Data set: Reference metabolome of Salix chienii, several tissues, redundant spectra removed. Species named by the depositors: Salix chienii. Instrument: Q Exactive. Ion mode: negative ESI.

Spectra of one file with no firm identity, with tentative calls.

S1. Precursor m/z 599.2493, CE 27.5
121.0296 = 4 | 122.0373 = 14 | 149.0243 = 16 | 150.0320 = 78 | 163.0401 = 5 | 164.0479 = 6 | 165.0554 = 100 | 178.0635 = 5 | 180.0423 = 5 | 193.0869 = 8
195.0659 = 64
C32H39O11-; most likely C32H40O11 as [M-H]-. No structure assigned. Estimated probability 0.84.
Fragment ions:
m/z 195.0659 C10H11O4-
m/z 193.0869 C11H13O3-
m/z 165.0554 C9H9O3-
m/z 163.0401 C9H7O3-
m/z 150.0320 C8H6O3-•
m/z 149.0243 C8H5O3-
m/z 122.0373 C7H6O2-•
m/z 121.0296 C7H5O2-

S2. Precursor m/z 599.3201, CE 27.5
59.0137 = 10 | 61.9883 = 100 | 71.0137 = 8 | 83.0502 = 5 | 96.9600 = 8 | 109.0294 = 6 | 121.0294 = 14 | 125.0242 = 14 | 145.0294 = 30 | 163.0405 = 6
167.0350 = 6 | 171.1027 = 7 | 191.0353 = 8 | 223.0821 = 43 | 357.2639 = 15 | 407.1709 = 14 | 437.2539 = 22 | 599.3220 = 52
Low-mass fragments fit 83.0502 C5H7O-, 71.0137 C3H3O2-, 59.0137 C2H3O2-. Tentative formulas, best first: C29H47N2O11- 0.10. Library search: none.

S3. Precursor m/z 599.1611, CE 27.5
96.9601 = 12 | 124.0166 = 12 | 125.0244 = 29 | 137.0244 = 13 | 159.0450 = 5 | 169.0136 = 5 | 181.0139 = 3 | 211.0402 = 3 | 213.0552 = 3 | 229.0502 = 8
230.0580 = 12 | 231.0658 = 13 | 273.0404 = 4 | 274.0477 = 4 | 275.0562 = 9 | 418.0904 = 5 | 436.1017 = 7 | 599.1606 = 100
C26H31O16-; most likely C26H32O16 as [M-H]-. No structure assigned. Estimated probability 0.85.
Fragment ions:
m/z 599.1606 C26H31O16- precursor
m/z 436.1017 C20H20O11-•
m/z 418.0904 C20H18O10-•
m/z 275.0562 C14H11O6-
m/z 274.0477 C14H10O6-•
m/z 273.0404 C14H9O6-
m/z 231.0658 C13H11O4-
m/z 230.0580 C13H10O4-•
m/z 229.0502 C13H9O4-
m/z 213.0552 C13H9O3-
m/z 211.0402 C13H7O3-
m/z 181.0139 C8H5O5-
m/z 169.0136 C7H5O5-
m/z 159.0450 C10H7O2-
m/z 137.0244 C7H5O3-
m/z 125.0244 C6H5O3-
m/z 124.0166 C6H4O3-•

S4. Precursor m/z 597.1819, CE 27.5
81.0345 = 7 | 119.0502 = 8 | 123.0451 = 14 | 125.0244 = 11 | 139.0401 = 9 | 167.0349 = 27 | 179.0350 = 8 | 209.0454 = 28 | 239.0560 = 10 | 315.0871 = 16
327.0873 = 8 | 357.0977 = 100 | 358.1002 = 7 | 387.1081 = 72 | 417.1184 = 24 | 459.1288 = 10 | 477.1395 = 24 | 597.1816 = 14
Tentatively Phloretin + C-Hex, C-Hex, O=C(CCc1ccc(O)cc1)c1c(O)c(C2OC(CO)C(O)C(O)C2O)c(O)c(C2OC(CO)C(O)C(O)C2O)c1O (C27H34O15, [M-H]-). Estimated probability 0.53.
Chance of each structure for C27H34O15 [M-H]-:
Phloretin + C-Hex, C-Hex, O=C(CCc1ccc(O)cc1)c1c(O)c(C2OC(CO)C(O)C(O)C2O)c(O)c(C2OC(CO)C(O)C(O)C2O)c1O (53%)
something else (47%)
Fragment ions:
m/z 597.1816 C27H33O15- precursor
m/z 477.1395 C23H25O11-
m/z 459.1288 C23H23O10-
m/z 417.1184 C21H21O9-
m/z 387.1081 C20H19O8-
m/z 357.0977 C19H17O7-
m/z 327.0873 C18H15O6-
m/z 315.0871 C17H15O6-
m/z 239.0560 C11H11O6-
m/z 209.0454 C10H9O5-
m/z 179.0350 C9H7O4-
m/z 167.0349 C8H7O4-
m/z 139.0401 C7H7O3-
m/z 125.0244 C6H5O3-
m/z 123.0451 C7H7O2-
m/z 119.0502 C8H7O-
m/z 81.0345 C5H5O-

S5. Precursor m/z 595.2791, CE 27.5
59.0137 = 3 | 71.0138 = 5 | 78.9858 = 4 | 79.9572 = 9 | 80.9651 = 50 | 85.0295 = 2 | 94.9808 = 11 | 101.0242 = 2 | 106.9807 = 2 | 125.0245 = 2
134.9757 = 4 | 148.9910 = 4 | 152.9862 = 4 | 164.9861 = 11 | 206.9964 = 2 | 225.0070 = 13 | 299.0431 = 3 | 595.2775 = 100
Tentatively the lipid SQMG 18:2;O (C27H48O12S, [M-H]-). Estimated probability 0.51.
Fragment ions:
m/z 595.2775 C27H47O12S- precursor
m/z 225.0070 C6H9O7S-
m/z 206.9964 C6H7O6S-
m/z 164.9861 C4H5O5S-
m/z 152.9862 C3H5O5S-
m/z 148.9910 C4H5O4S-
m/z 134.9757 C3H3O4S-
m/z 125.0245 C6H5O3-
m/z 106.9807 C2H3O3S-
m/z 101.0242 C4H5O3-
m/z 94.9808 CH3O3S-
m/z 85.0295 C4H5O2-
m/z 80.9651 HO3S-
m/z 78.9858 CH3O2S-
m/z 71.0138 C3H3O2-
m/z 59.0137 C2H3O2-

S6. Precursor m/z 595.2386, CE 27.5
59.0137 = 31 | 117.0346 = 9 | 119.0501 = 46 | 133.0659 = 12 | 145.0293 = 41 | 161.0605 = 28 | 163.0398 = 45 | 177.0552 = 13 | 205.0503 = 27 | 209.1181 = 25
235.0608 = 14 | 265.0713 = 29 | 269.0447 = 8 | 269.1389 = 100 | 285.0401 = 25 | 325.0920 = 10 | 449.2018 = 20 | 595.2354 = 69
Tentative formulas, best first: C29H39O13- 0.71. Top candidate: [M-H]- of C29H40O13. Assuming C29H39O13-: peaks explained: 449.2018 C20H33O11-, 325.0920 C15H17O8-, 285.0401 C15H9O6-, 269.1389 C14H21O5-, 265.0713 C13H13O6-, 235.0608 C12H11O5-, 209.1181 C12H17O3-, 205.0503 C11H9O4-, 177.0552 C10H9O3-, 163.0398 C9H7O3-, 161.0605 C10H9O2-, 145.0293 C9H5O2-, 133.0659 C9H9O-, 119.0501 C8H7O-, 117.0346 C8H5O-, 59.0137 C2H3O2-. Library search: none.

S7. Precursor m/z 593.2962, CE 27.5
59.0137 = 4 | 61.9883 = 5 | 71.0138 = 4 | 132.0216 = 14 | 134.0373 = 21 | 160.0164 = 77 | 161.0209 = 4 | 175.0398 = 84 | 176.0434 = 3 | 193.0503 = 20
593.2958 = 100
C31H45O11-; most likely C31H46O11 as [M-H]-. No structure assigned. Estimated probability 0.87.
Fragment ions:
m/z 593.2958 C31H45O11- precursor
m/z 193.0503 C10H9O4-
m/z 175.0398 C10H7O3-
m/z 134.0373 C8H6O2-•
m/z 71.0138 C3H3O2-
m/z 59.0137 C2H3O2-

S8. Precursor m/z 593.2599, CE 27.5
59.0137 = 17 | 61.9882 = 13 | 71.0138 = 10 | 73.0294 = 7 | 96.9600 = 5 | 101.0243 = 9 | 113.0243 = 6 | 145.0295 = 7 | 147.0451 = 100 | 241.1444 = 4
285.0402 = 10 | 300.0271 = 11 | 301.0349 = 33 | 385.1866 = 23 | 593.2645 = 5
Ion formula probably C30H41O12-. Estimated probability 0.67.
Fragment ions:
m/z 593.2645 C30H41O12- precursor
m/z 385.1866 C19H29O8-
m/z 301.0349 C15H9O7-
m/z 300.0271 C15H8O7-•
m/z 285.0402 C15H9O6-
m/z 241.1444 C13H21O4-
m/z 147.0451 C9H7O2-
m/z 145.0295 C9H5O2-
m/z 113.0243 C5H5O3-
m/z 101.0243 C4H5O3-
m/z 73.0294 C3H5O2-
m/z 71.0138 C3H3O2-
m/z 59.0137 C2H3O2-
